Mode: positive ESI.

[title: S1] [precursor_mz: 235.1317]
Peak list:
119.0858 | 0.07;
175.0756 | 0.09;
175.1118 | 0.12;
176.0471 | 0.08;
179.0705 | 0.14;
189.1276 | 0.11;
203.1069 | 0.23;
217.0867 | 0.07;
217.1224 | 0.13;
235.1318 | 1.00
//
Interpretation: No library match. Formula: undetermined. By mass alone: 119.0858 C9H11+. Elutes at 409 s.

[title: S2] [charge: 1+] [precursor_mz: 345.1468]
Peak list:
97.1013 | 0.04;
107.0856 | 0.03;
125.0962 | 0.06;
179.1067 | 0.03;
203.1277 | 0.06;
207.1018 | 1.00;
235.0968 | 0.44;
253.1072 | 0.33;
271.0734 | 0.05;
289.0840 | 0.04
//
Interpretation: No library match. Formula candidates: C16H26O6P+ (score 0.73, explains 97%). Top candidate: [M+H]+ of C16H25O6P. Assuming C16H26O6P+: peaks explained: 271.0734 C12H16O5P+, 207.1018 C12H15O3+, 125.0962 C8H13O+. Elutes at 595 s.

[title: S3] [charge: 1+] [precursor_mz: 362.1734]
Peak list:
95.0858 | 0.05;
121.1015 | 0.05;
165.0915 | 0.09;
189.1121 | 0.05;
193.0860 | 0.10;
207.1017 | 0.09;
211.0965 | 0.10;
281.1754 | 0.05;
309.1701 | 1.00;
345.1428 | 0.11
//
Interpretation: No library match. Formula candidates: C16H29NO6P+ (score 0.56, explains 83%). Assuming C16H29NO6P+: assigned ions: 207.1017 C12H15O3+, 193.0860 C11H13O3+, 165.0915 C10H13O2+, 121.1015 C9H13+, 95.0858 C7H11+. Elutes at 564 s.

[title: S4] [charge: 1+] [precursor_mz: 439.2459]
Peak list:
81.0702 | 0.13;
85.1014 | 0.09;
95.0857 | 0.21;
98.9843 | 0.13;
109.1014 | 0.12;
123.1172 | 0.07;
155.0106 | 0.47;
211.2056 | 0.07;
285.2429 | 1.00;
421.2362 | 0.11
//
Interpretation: Probably LPG 14:0, C20H41O9P, as [M+H-H2O]+. (p = 0.71). Elutes at 576 s.
Peak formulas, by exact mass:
- m/z 81.0702 C6H9+
- m/z 85.1014 C6H13+
- m/z 95.0857 C7H11+
- m/z 98.9843 H4O4P+
- m/z 109.1014 C8H13+
- m/z 123.1172 C9H15+
- m/z 155.0106 C3H8O5P+
- m/z 211.2056 C14H27O+
- m/z 285.2429 C17H33O3+
- m/z 421.2362 C20H38O7P+ (loss of H2O)

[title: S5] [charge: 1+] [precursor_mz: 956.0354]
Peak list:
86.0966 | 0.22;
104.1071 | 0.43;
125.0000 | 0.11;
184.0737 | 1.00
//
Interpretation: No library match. Formula: undetermined. By mass alone: 104.1071 C5H14NO+, 86.0966 C5H12N+. Elutes at 567 s.

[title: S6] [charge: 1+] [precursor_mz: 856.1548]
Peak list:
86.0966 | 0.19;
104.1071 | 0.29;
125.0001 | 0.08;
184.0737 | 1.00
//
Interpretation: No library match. Formula: undetermined. By mass alone: 104.1071 C5H14NO+, 86.0966 C5H12N+. Elutes at 542 s.

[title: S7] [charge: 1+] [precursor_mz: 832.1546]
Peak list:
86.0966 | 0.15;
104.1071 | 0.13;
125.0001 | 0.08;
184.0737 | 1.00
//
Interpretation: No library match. Formula: undetermined. By mass alone: 104.1071 C5H14NO+, 86.0966 C5H12N+. Elutes at 520 s.

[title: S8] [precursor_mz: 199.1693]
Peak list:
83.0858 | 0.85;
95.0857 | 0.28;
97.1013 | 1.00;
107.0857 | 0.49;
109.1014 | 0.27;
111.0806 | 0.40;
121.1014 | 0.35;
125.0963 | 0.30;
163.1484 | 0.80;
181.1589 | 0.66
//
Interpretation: [M+H]+ of C12H22O2; best candidate, uncertain: 5-Dodecanolide, CCCCCCCC1CCCC(=O)O1. Class: Lactones. (p = 0.69). Elutes at 610 s.
Structure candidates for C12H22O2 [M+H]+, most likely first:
- 5-Dodecanolide, CCCCCCCC1CCCC(=O)O1: 0.69
- gamma-Dodecalactone, CCCCCCCCC1CCC(=O)O1: 0.05
- 7-Hexyloxepan-2-one, CCCCCCC1CCCCC(=O)O1: 0.05
- other: 0.21
Peak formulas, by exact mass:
- m/z 83.0858 C6H11+
- m/z 95.0857 C7H11+
- m/z 97.1013 C7H13+
- m/z 107.0857 C8H11+ (loss of C4H12O2)
- m/z 109.1014 C8H13+ (loss of C4H10O2)
- m/z 111.0806 C7H11O+ (loss of C5H12O)
- m/z 121.1014 C9H13+ (loss of C3H10O2)
- m/z 125.0963 C8H13O+ (loss of C4H10O)
- m/z 163.1484 C12H19+ (loss of 2 H2O)
- m/z 181.1589 C12H21O+ (loss of H2O)

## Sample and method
Source given for the study: environmental samples
MS platform: Q Exactive
Run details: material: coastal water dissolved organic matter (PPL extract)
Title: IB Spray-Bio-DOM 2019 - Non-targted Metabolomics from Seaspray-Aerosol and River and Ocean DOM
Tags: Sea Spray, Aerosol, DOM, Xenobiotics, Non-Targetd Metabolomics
